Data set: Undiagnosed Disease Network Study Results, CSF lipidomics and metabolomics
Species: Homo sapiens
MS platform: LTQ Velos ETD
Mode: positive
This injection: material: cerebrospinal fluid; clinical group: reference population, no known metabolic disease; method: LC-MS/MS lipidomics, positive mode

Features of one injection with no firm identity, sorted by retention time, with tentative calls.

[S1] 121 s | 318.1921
99.0441	100	C5H7O2+
157.0863	42	C8H13O3+
97.0648	42	C6H9O+
115.0756	37	C6H11O2+
101.0596	15	C5H9O2+
95.0855	9	C7H11+
318.1882	8	C15H28NO6+ (precursor)
169.0860	7	C9H13O3+
113.0601	7	C6H9O2+
123.0808	7	C8H11O+
111.0439	6	C6H7O2+
109.0644	5	C7H9O+
137.0968	5	C9H13O+
125.0602	4	C7H9O2+
145.0499	4
109.1007	4
189.0493	4
283.1533	3
203.0962	3
255.1246	3
127.0755	3
96.0194	3
164.1261	3
160.1740	3
149.1237	3
125.9181	3
284.7361	3
162.1164	2
Annotation: Likely formula C15H24O6 ([M+NH4]+, ion C15H28NO6+). Estimated probability 0.87.
Ranked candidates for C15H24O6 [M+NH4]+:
  CC=COC1C(C2COC(C)(C)O2)OC2OC(C)(C)OC21 0.11
  something else 0.89

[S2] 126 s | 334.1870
97.0648	100	C6H9O+
99.0442	82	C5H7O2+
113.0600	62	C6H9O2+
131.0708	56	C6H11O3+
115.0753	45	C6H11O2+
169.0862	45	C9H13O3+
275.1107	44
101.0598	42	C5H9O2+
109.0653	36	C7H9O+
188.0560	31	C7H10NO5+
130.0501	26
213.0881	25
111.0809	24	C7H11O+
123.0811	24	C8H11O+
316.1932	24
95.0849	21	C7H11+
102.0549	20
125.0588	20
111.0443	18	C6H7O2+
168.0650	17	C8H10NO3+
141.0904	16	C8H13O2+
246.2245	15
316.1497	15
133.1052	14
139.0759	14	C8H11O2+
316.1254	14
306.3298	14
315.8448	13
Annotation: The ion is C15H28NO7+. A better scan would help confirm this. Estimated probability 0.95.

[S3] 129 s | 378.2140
103.0391	100	C4H7O3+
133.0863	93	C6H13O3+
144.0635	60
177.1126	28	C8H17O4+
102.0675	26
279.9785	26
124.0807	13
131.0708	11	C6H11O3+
147.0649	9	C6H11O4+
99.0448	8	C5H7O2+
103.0756	8	C5H11O2+
354.9270	8
113.0599	7	C6H9O2+
146.0915	7
276.3236	6
109.0157	6
226.9971	5
95.9227	5
Annotation: Best ion formula, uncertain: C17H32NO8+. A better scan would help confirm this. Estimated probability 0.60.

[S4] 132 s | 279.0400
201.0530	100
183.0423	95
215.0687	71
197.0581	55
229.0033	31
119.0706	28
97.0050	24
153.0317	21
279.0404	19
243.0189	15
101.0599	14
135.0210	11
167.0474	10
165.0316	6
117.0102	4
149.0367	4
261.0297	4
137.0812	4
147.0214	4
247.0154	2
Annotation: Precursor loses 2 H2O to 243.0189. Ranked ion formulas (unconfirmed): C6H17O8P2+ (97% of fragment height); C11H13NaO5P+ (98% of fragment height). If right, neutral C6H16O8P2, [M+H]+. If C6H17O8P2+: assigned ions: 261.0297 C6H15O7P2+, 243.0189 C6H13O6P2+, 229.0033 C5H11O6P2+, 197.0581 C6H14O5P+, 183.0423 C5H12O5P+, 167.0474 C5H12O4P+, 165.0316 C5H10O4P+, 153.0317 C4H10O4P+, 149.0367 C5H10O3P+, 135.0210 C4H8O3P+, 119.0706 C5H11O3+, 101.0599 C5H9O2+, 97.0050 CH6O3P+. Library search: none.

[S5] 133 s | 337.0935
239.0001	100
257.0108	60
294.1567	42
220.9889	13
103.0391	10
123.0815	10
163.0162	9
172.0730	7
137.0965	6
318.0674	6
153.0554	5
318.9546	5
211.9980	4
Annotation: By mass alone: 153.0554 C8H9O3+, 137.0965 C9H13O+, 103.0391 C4H7O3+. No confident formula. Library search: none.

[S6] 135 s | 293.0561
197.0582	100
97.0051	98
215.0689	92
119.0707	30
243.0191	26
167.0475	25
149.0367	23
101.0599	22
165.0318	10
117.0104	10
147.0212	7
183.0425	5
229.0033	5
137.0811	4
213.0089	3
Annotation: By mass alone: 119.0707 C5H11O3+, 101.0599 C5H9O2+. Ranked ion formulas (unconfirmed): C7H19O8P2+ (100% of fragment height). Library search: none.

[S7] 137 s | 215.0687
97.0050	100	CH6O3P+
119.0706	39	C5H11O3+ loss of CH5O3P
101.0599	24	C5H9O2+
215.0687	12	C6H16O6P+ (precursor)
137.0813	9
165.0317	7	C5H10O4P+ loss of CH6O2
168.0775	3
Annotation: Best ion formula, uncertain: C6H16O6P+. Estimated probability 0.68.

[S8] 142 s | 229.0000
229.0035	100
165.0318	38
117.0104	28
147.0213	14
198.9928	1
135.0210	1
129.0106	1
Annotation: Reads as calcium adduct ion (CaC3H8N3O5Na+). Estimated probability 0.56.

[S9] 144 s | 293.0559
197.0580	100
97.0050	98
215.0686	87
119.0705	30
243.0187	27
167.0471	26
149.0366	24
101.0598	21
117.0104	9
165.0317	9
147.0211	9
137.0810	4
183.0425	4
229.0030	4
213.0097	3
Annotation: By mass alone: 119.0705 C5H11O3+, 101.0598 C5H9O2+. Ranked ion formulas (unconfirmed): C7H19O8P2+ (95% of fragment height). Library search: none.

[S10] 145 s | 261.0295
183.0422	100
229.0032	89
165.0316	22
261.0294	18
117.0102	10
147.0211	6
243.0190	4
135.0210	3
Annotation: Likely metal adduct ion. Estimated probability 0.72.

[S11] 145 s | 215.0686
97.0050	100	CH6O3P+
119.0705	37	C5H11O3+ loss of CH5O3P
101.0598	22	C5H9O2+
215.0687	12	C6H16O6P+ (precursor)
137.0813	8
165.0317	6	C5H10O4P+ loss of CH6O2
Annotation: Best ion formula, uncertain: C6H16O6P+. Estimated probability 0.68.

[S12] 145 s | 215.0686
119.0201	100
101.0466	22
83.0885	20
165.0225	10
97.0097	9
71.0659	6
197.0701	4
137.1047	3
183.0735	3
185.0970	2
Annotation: Best ion formula, uncertain: C11H12NaO3+. A better scan would help confirm this. Some main peaks are unassigned, so the spectrum may be mixed.

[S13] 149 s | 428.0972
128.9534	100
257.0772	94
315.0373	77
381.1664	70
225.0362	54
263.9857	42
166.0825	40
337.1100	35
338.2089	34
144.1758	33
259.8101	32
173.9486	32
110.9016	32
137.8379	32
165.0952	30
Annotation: Best ion formula, uncertain: C21H23BrN3O2+. A better scan would help confirm this.

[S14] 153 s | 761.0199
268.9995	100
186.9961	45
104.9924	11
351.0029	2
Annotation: Reads as salt cluster ion (C18H27O18Na10+). Estimated probability 0.85.

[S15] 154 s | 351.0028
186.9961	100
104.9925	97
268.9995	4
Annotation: Reads as salt cluster ion (C8H12O8Na5+). Estimated probability 0.97.
